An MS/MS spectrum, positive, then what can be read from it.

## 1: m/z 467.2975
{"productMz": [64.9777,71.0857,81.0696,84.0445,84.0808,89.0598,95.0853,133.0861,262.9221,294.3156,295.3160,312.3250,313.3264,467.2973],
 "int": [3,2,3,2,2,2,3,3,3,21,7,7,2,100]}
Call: Tentative composition C24H44NaO7+. This ion alone may not settle the call. RT = 7.1 min
